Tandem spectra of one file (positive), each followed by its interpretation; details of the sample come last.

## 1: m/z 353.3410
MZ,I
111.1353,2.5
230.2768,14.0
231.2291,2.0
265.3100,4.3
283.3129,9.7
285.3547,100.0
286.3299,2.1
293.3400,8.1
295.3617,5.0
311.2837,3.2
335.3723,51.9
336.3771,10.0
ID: Composition C23H45O2+; not identified further. This scan alone may not settle the call. Some main peaks are unassigned, so the spectrum may be mixed. Observed at 42.8 min.

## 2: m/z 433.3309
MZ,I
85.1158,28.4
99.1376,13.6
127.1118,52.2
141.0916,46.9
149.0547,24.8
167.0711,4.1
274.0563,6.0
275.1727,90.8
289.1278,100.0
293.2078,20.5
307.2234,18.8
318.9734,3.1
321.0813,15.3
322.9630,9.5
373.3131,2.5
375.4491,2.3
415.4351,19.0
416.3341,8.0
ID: Ion formula probably C27H45O4+. Some main peaks are unassigned, so the spectrum may be mixed. Observed at 42.8 min.

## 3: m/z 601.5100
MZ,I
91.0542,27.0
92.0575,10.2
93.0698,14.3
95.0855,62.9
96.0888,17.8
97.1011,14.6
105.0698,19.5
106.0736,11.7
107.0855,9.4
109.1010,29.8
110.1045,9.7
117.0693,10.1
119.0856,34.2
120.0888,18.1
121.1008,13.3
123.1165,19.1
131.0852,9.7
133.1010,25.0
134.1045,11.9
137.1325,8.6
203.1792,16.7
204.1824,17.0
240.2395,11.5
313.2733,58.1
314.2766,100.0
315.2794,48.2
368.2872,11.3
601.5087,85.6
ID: Small ions: 137.1325 C10H17+, 133.1010 C10H13+, 131.0852 C10H11+, 123.1165 C9H15+, 121.1008 C9H13+, 119.0856 C9H11+, 117.0693 C9H9+, 109.1010 C8H13+, 107.0855 C8H11+, 105.0698 C8H9+, 97.1011 C7H13+, 95.0855 C7H11+, 93.0698 C7H9+, 91.0542 C7H7+. Often a marker: 91.0542 (benzyl or tropylium); isomers are possible. Observed at 42.9 min.

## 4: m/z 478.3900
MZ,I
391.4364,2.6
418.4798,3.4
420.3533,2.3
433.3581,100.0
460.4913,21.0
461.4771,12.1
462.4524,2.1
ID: Formula candidates: C29H52NO4+ (38% of fragment height). Observed at 43.0 min.

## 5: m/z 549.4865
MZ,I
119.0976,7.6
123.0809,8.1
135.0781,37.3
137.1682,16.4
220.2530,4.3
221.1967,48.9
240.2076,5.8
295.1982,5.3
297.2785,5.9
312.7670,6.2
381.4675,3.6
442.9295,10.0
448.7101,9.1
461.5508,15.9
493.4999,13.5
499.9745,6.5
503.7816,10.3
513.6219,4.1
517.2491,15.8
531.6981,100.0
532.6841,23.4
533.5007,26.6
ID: Composition C35H65O4+; not identified further. This scan alone may not settle the call. Observed at 43.1 min.

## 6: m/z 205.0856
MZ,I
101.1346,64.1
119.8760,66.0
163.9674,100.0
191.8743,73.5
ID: Ion formula probably C12H13O3+. Observed at 43.3 min.

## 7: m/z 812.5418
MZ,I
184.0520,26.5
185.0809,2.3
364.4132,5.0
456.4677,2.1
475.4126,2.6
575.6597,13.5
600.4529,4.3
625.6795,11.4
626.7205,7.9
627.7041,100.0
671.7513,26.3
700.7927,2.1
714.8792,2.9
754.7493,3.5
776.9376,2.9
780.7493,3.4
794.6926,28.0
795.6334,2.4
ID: Ion formula probably C44H79NO10P+. Another ion of the same compound would help confirm this. Some main peaks are unassigned, so the spectrum may be mixed. Observed at 43.4 min.

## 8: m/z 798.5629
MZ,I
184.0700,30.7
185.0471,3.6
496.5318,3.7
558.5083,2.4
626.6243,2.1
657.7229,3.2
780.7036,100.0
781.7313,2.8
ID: Ion formula probably C44H81NO9P+. Some main peaks are unassigned, so the spectrum may be mixed. Observed at 43.4 min.

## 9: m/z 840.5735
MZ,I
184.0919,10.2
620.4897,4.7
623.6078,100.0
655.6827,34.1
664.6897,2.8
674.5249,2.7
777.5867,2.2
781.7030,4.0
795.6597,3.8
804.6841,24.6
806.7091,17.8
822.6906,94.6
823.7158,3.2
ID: Ion formula probably C46H83NO10P+. This scan alone may not settle the call. Some main peaks are unassigned, so the spectrum may be mixed. Observed at 43.7 min.

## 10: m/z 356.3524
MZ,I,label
95.0858,27.2,C7H11+
97.0647,11.5,C6H9O+
97.1013,43.1,C7H13+
107.0856,14.4,C8H11+
109.1010,27.3,C8H13+
111.1171,16.4,C8H15+
121.1011,35.3,C9H13+
135.1168,32.9,C10H15+
139.1118,23.0,C9H15O+
149.1326,34.5,C11H17+
153.1272,25.1,C10H17O+
156.0749,10.7,
163.1480,30.6,C12H19+
167.1430,12.6,C11H19O+
177.1638,12.9,C13H21+
184.0707,10.3,
184.2049,12.0,C12H26N+
219.2101,11.0,
268.2999,26.6,C18H38N+
285.0107,16.3,
286.0106,29.0,
296.3311,27.2,C20H42N+
303.3047,25.8,C22H39+
313.3659,22.8,
321.3145,15.8,C22H41O+
326.3396,16.1,C21H44NO+
338.3459,90.8,
338.3745,100.0,
ID: Ion formula probably C22H46NO2+. Likely class: Fatty Acyls. (p = 0.77). Observed at 43.9 min.

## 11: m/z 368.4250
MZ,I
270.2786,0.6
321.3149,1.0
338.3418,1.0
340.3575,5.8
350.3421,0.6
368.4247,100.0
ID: Ion formula probably C25H54N+. Observed at 43.9 min.

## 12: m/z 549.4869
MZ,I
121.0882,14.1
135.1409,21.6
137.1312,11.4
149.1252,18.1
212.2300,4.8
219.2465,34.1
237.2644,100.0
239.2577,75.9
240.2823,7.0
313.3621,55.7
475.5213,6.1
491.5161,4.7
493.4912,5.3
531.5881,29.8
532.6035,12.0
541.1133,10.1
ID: Composition C35H65O4+; not identified further. This scan alone may not settle the call. Observed at 44.2 min.

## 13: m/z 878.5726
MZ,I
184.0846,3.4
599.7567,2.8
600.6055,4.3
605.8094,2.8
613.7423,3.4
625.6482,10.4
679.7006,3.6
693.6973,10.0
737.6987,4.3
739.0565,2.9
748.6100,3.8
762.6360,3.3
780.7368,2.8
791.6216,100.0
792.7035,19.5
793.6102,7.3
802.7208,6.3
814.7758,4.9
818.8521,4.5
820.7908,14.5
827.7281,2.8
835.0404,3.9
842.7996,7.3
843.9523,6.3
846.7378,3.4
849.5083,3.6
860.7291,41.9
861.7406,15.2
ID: Composition C52H81NO8P+; not identified further. This scan alone may not settle the call. Some main peaks are unassigned, so the spectrum may be mixed. Observed at 44.3 min.

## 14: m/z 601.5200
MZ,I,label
91.0545,8.1,C7H7+
93.0700,28.0,C7H9+
95.0856,100.0,C7H11+
97.0649,5.5,C6H9O+
97.1013,29.7,C7H13+
105.0700,10.3,C8H9+
107.0856,25.7,C8H11+
109.1012,61.5,C8H13+
111.0805,5.9,C7H11O+
111.1169,16.8,C8H15+
119.0855,11.8,C9H11+
121.1012,41.3,C9H13+
123.1169,35.2,C9H15+
133.1012,15.1,C10H13+
135.1169,36.3,C10H15+
137.1324,15.7,C10H17+
147.1168,11.9,C11H15+
149.1325,22.0,C11H17+
151.1479,10.9,C11H19+
161.1323,10.7,C12H17+
163.1481,15.6,C12H19+
175.1479,10.2,C13H19+
177.1637,6.2,C13H21+
245.2261,5.8,C18H29+
247.2417,11.4,C18H31+
263.2366,20.0,C18H31O+
265.2525,25.0,C18H33O+
601.5186,98.1,C39H69O4+ precursor
ID: Likely formula C39H70O5 ([M+H-H2O]+, ion C39H69O4+). (p = 0.83). Observed at 44.3 min.

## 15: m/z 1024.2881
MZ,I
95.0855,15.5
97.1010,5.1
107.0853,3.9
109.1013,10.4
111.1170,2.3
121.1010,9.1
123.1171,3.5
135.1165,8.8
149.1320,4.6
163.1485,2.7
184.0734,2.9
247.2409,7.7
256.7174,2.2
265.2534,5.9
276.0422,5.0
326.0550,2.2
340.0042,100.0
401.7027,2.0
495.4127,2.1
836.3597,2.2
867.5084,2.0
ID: Small ions: 135.1165 C10H15+, 121.1010 C9H13+, 109.1013 C8H13+, 97.1010 C7H13+, 95.0855 C7H11+. Observed at 44.3 min.

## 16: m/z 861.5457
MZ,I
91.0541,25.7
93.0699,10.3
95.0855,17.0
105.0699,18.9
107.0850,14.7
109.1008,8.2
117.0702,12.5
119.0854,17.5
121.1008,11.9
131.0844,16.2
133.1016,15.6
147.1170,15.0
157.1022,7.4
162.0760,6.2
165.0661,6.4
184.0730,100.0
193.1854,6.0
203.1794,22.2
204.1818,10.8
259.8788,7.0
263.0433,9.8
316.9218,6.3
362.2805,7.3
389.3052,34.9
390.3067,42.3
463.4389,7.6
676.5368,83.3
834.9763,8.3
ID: Likely the lipid PS 42:8 (C48H78NO10P, [M+H]+). The selected precursor is its M+1 isotope peak. (p = 0.81). Observed at 44.4 min.

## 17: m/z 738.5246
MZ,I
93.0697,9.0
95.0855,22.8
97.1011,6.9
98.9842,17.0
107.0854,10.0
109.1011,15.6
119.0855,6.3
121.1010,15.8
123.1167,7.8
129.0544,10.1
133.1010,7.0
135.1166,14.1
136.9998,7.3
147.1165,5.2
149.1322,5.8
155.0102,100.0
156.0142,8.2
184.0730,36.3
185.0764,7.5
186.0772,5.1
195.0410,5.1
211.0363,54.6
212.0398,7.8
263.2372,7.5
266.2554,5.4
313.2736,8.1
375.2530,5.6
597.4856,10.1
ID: Formula candidates: C38H77NO10P+ (97% of fragment height). Small ions: 149.1322 C11H17+, 147.1165 C11H15+, 135.1166 C10H15+, 133.1010 C10H13+, 123.1167 C9H15+, 121.1010 C9H13+, 119.0855 C9H11+, 109.1011 C8H13+, 107.0854 C8H11+, 97.1011 C7H13+, 95.0855 C7H11+, 93.0697 C7H9+. Observed at 44.5 min.

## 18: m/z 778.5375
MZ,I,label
184.0955,100.0,C9H14NO3+
184.9641,3.9,
637.5959,11.0,
760.0566,2.7,
760.7238,10.5,
761.6503,2.4,
ID: A weak lead: PC 36:6, C44H76NO8P, [M+H]+. (p = 0.51). Observed at 44.7 min.

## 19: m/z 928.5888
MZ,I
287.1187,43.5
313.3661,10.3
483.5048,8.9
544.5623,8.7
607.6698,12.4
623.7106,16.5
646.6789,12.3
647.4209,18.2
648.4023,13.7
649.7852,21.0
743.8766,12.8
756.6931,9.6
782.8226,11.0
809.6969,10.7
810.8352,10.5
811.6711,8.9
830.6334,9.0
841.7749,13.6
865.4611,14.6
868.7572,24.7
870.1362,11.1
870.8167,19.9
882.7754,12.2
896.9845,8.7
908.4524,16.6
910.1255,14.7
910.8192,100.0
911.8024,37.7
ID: Ion formula probably C49H87NO13P+. Some main peaks are unassigned, so the spectrum may be mixed. Observed at 45.0 min.

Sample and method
Organism: Mus musculus; MERS coronavirus
MS platform: LTQ Orbitrap Velos
Sample metadata: material: lung; treatment: icMERS-CoV MA1 infection, 5x10^6 pfu; dose: 5x10^6 pfu; time: day 4; method: lipidomics LC-MS/MS positive mode, LTQ Orbitrap Velos, HSS T3; strain: C57BL/6J-hDPP4
Data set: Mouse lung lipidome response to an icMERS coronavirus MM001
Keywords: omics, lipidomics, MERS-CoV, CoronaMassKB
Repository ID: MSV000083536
